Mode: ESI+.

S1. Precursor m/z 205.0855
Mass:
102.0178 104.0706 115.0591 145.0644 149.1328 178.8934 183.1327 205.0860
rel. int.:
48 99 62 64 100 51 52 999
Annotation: Ion formula probably C12H13O3+. This scan alone may not settle the call. Observed at 14.0 min.

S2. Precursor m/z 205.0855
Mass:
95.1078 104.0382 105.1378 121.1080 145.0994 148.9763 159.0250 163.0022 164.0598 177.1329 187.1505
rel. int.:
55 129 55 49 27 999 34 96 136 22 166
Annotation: The ion is C12H13O3+. This scan alone may not settle the call. Much of the strong signal is not assigned to this ion. Observed at 14.0 min.

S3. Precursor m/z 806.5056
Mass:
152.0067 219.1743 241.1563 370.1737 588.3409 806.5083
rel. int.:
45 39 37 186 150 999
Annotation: [M+Na]+ of C48H69N3O6; a weak lead is CC(C)Cc1cc(Cn2c(=O)n(Cc3cc(CC(C)C)c(O)c(C(C)(C)C)c3)c(=O)n(Cc3cc(CC(C)C)c(O)c(C(C)(C)C)c3)c2=O)cc(C(C)(C)C)c1O or something close to it. Class: Benzene and substituted derivatives. (p = 0.51). Observed at 14.1 min.
Peak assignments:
m/z 806.5083 C48H69N3NaO6+ precursor
m/z 370.1737 C18H25N3NaO4+
m/z 241.1563 C15H22NaO+
m/z 219.1743 C15H23O+
m/z 152.0067 C3H3N3NaO3+
Ranked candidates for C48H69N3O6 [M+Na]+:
Irganox 3114, CC(C)(C)c1cc(Cn2c(=O)n(Cc3cc(C(C)(C)C)c(O)c(C(C)(C)C)c3)c(=O)n(Cc3cc(C(C)(C)C)c(O)c(C(C)(C)C)c3)c2=O)cc(C(C)(C)C)c1O 0.30
CC(C)Cc1cc(Cn2c(=O)n(Cc3cc(CC(C)C)c(O)c(C(C)(C)C)c3)c(=O)n(Cc3cc(CC(C)C)c(O)c(C(C)(C)C)c3)c2=O)cc(C(C)(C)C)c1O 0.03
not listed 0.67

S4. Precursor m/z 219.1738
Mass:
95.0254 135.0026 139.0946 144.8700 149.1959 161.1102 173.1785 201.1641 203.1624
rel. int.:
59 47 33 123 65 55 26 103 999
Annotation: The ion is C15H23O+. This scan alone may not settle the call. Much of the strong signal is not assigned to this ion. Observed at 14.1 min.

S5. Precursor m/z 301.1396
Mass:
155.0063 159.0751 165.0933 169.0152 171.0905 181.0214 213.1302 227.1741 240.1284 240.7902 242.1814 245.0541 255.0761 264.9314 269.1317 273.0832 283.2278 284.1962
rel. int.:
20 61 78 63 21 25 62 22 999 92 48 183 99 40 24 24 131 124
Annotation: Ion formula probably C16H22NaO4+. This scan alone may not settle the call. Observed at 14.1 min.

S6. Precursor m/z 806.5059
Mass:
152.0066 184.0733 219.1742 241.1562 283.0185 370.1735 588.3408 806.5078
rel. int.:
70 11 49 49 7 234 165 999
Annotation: [M+Na]+ of C48H69N3O6; a weak lead is CC(C)Cc1cc(Cn2c(=O)n(Cc3cc(CC(C)C)c(O)c(C(C)(C)C)c3)c(=O)n(Cc3cc(CC(C)C)c(O)c(C(C)(C)C)c3)c2=O)cc(C(C)(C)C)c1O or something close to it. (p = 0.51). Observed at 14.2 min.
Peak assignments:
m/z 806.5078 C48H69N3NaO6+ precursor
m/z 370.1735 C18H25N3NaO4+
m/z 241.1562 C15H22NaO+
m/z 219.1742 C15H23O+
m/z 184.0733 C10H11NNaO+
m/z 152.0066 C3H3N3NaO3+
Ranked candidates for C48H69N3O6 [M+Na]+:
Irganox 3114, CC(C)(C)c1cc(Cn2c(=O)n(Cc3cc(C(C)(C)C)c(O)c(C(C)(C)C)c3)c(=O)n(Cc3cc(C(C)(C)C)c(O)c(C(C)(C)C)c3)c2=O)cc(C(C)(C)C)c1O 0.30
CC(C)Cc1cc(Cn2c(=O)n(Cc3cc(CC(C)C)c(O)c(C(C)(C)C)c3)c(=O)n(Cc3cc(CC(C)C)c(O)c(C(C)(C)C)c3)c2=O)cc(C(C)(C)C)c1O 0.03
not listed 0.67

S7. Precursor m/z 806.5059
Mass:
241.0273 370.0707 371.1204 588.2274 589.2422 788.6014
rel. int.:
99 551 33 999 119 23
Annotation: Ion formula probably C48H69N3NaO6+. This scan alone may not settle the call. Much of the strong signal is not assigned to this ion. Observed at 14.3 min.

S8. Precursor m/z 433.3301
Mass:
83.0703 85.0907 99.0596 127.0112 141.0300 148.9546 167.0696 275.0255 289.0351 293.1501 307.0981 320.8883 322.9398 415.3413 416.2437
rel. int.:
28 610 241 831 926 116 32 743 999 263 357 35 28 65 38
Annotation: Ion formula probably C27H45O4+. This scan alone may not settle the call. Much of the strong signal is not assigned to this ion. Observed at 14.3 min.

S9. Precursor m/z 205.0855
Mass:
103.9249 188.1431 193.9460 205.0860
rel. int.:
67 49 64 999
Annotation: Ion formula probably C12H13O3+. Observed at 14.3 min.

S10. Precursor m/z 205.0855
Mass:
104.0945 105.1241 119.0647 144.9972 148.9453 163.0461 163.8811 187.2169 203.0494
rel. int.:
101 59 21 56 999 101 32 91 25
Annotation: Ion formula probably C12H13O3+. This scan alone may not settle the call. Much of the strong signal is not assigned to this ion. Observed at 14.3 min.

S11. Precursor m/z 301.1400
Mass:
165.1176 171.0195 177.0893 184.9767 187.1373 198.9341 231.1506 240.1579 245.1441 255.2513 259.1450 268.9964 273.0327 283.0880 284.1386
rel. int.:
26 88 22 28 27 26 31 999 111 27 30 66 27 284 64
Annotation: Ion formula probably C16H22NaO4+. This scan alone may not settle the call. Observed at 14.4 min.

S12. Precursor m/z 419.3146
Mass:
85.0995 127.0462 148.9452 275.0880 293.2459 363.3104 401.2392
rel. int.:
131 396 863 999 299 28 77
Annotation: The ion is C26H43O4+. This scan alone may not settle the call. Much of the strong signal is not assigned to this ion. Observed at 14.4 min.

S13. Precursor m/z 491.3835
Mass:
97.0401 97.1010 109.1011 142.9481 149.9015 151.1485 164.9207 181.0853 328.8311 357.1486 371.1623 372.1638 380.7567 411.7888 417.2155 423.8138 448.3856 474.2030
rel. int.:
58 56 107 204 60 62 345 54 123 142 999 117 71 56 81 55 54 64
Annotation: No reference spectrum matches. No confident formula. Low-mass fragments fit 151.1485 C11H19+, 109.1011 C8H13+, 97.1010 C7H13+. Observed at 14.4 min.

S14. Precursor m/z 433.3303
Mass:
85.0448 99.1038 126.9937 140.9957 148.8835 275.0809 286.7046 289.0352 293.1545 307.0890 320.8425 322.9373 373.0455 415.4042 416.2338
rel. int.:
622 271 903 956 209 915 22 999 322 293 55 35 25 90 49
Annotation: Ion formula probably C27H45O4+. This scan alone may not settle the call. Much of the strong signal is not assigned to this ion. Observed at 14.5 min.

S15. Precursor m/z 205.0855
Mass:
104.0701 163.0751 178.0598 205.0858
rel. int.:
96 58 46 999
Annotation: Ion formula probably C12H13O3+. This scan alone may not settle the call. Observed at 14.5 min.

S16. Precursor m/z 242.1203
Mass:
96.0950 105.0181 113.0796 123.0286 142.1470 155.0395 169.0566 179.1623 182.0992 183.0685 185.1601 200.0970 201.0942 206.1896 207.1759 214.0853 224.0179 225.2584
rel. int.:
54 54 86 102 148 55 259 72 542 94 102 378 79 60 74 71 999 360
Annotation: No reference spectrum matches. No confident formula. Precursor loses C2H4O2 to 182.0992. Observed at 14.7 min.

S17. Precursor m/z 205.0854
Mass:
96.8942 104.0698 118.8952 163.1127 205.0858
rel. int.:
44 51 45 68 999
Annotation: Ion formula probably C12H13O3+. Observed at 14.8 min.

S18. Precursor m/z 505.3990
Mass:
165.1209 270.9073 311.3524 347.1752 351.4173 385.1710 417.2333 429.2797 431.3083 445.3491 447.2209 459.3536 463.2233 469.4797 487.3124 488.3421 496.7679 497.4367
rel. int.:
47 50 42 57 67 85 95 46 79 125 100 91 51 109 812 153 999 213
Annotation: Ion formula probably C30H53N2O4+. This scan alone may not settle the call. Much of the strong signal is not assigned to this ion. Observed at 14.8 min.

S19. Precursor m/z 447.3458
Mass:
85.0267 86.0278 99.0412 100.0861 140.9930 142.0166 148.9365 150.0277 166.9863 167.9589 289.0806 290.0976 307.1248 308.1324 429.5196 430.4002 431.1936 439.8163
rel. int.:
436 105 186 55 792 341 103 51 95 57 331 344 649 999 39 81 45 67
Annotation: Ion formula probably C28H47O4+. This scan alone may not settle the call. Much of the strong signal is not assigned to this ion. Observed at 14.8 min.

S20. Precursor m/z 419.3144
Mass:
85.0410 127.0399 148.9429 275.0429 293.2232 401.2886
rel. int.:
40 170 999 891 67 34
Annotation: The ion is C26H43O4+. This scan alone may not settle the call. Much of the strong signal is not assigned to this ion. Observed at 14.9 min.

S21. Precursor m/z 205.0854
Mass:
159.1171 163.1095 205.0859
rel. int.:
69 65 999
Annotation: Ion formula probably C12H13O3+. This scan alone may not settle the call. Observed at 15.0 min.

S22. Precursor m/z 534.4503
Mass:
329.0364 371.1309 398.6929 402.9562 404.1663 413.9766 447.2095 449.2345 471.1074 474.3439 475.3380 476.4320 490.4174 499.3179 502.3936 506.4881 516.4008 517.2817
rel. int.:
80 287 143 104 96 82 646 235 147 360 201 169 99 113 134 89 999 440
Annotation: Ion formula probably C33H60NO4+. Much of the strong signal is not assigned to this ion. Observed at 15.0 min.

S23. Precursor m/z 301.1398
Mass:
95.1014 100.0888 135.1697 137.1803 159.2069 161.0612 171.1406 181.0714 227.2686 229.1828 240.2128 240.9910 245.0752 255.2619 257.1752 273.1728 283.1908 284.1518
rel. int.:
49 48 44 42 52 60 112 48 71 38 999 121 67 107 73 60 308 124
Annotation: The ion is C16H22NaO4+. This ion alone may not settle the call. Observed at 15.1 min.

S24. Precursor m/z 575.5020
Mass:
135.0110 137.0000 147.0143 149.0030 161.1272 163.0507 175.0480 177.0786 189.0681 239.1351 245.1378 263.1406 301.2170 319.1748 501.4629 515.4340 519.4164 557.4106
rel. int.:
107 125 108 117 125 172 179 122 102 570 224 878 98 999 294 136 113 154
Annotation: The ion is C37H67O4+. This scan alone may not settle the call. Much of the strong signal is not assigned to this ion. Observed at 15.1 min.

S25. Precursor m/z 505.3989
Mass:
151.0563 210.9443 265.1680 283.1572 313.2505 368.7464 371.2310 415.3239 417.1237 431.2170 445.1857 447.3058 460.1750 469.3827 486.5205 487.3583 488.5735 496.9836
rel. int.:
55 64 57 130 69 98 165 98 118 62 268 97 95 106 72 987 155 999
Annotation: Ion formula probably C30H53N2O4+. This scan alone may not settle the call. Much of the strong signal is not assigned to this ion. Observed at 15.1 min.

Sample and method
Sample origin: Homo sapiens
MS platform: LTQ Velos ETD
Preparation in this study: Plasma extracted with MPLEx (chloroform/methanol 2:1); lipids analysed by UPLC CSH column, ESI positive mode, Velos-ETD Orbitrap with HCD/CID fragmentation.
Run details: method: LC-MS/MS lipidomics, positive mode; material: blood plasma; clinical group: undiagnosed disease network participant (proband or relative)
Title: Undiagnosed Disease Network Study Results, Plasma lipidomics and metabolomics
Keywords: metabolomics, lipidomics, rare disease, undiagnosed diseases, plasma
